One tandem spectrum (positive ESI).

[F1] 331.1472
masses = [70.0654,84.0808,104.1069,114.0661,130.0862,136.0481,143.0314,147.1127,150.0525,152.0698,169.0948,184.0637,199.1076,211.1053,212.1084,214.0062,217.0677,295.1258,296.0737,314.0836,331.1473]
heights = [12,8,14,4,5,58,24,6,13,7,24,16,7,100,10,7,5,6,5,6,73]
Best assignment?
Ion formula probably C12H24N2NaO7+. Estimated probability 0.66. Elutes at 0.3 min.
Peaks: 331.1473 = C12H24N2NaO7+ precursor | 217.0677 = C7H14NaO6+ | 211.1053 = C8H16N2NaO3+ | 199.1076 = C9H15N2O3+ | 169.0948 = C6H14N2NaO2+ | 152.0698 = C8H10NO2+ | 150.0525 = C6H9NNaO2+ | 147.1127 = C6H15N2O2+ | 143.0314 = C4H8NaO4+ | 130.0862 = C6H12NO2+ | 104.1069 = C5H14NO+ | 84.0808 = C5H10N+ | 70.0654 = C4H8N+
Chance of each structure for C12H24N2O7 [M+Na]+: 0.15 fructosyl-lysine, NC(CCCCNCC(=O)C(O)C(O)C(O)CO)C(=O)O | 0.85 something else

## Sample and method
Source: Mus musculus
Instrument: Q Exactive
Preparation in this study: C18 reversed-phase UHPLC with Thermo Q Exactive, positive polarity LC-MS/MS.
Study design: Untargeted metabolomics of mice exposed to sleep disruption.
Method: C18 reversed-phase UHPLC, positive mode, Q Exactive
Treatment: sleep disruption (group not specified)
Strain: C57BL/6N
Project: ONR MouseStudy
Keywords: Sleep disruption
